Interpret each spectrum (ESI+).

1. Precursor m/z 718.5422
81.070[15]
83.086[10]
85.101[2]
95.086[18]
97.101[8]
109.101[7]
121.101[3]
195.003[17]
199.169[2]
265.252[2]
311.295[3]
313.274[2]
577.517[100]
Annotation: Fragments with one fitting formula: 95.086 C7H11+, 83.086 C6H11+, 81.070 C6H9+. Formula: undetermined. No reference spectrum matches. Eluted at 5.7 min.

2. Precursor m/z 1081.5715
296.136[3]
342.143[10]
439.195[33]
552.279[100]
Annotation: Ion formula probably C54H78N10NaO12+. Much of the strong signal is not assigned to this ion. Eluted at 2.8 min.

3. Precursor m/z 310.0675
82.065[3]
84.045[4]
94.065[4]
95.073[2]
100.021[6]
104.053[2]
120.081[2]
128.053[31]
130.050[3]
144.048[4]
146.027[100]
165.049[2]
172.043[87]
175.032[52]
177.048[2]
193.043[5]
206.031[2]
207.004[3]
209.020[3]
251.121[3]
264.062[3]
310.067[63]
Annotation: Tentative formulas, best first: C13H16N3O2S2+ 0.90. If right, neutral C13H15N3O2S2, [M+H]+. Under C13H16N3O2S2+: fragments: 172.043 C7H10NO2S+, 146.027 C5H8NO2S+. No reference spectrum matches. Eluted at 2.0 min.

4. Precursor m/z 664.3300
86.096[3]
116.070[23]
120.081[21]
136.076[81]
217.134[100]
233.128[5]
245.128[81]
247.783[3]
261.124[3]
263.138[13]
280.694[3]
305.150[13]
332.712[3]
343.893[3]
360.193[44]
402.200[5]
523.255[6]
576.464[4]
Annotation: Fragment formulas: 263.138 C14H19N2O3+, 245.128 C14H17N2O2+, 217.134 C13H17N2O+, 136.076 C8H10NO+, 120.081 C8H10N+, 116.070 C5H10NO2+. Ion formula probably C30H46N7O10+. Confidence 0.51. Eluted at 3.3 min.

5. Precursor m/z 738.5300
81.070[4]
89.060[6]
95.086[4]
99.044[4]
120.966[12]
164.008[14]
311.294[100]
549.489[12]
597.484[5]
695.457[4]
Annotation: Likely formula C38H73O10P ([M+NH4]+, ion C38H77NO10P+). Class: Glycerophospholipids. A better scan would help confirm this. Confidence 0.78. Eluted at 5.9 min.

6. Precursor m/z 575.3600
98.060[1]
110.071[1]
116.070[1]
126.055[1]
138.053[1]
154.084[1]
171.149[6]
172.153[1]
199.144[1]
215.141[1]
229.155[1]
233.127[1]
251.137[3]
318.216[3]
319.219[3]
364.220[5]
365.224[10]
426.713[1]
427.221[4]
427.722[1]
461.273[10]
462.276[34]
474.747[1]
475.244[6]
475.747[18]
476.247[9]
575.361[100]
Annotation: Ion formula probably C28H49N5NaO6+. What was isolated is the M+1 isotope of that ion. Eluted at 3.1 min.

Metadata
Listed for the study as a whole: Pseudomonas, Bacillus
Mass spectrometer: Q Exactive
Preparation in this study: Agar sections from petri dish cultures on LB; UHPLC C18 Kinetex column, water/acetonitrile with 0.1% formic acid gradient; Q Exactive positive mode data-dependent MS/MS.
Sample metadata: time: 24 h; medium: LB agar
Title: Pseud Bac timecourse 2
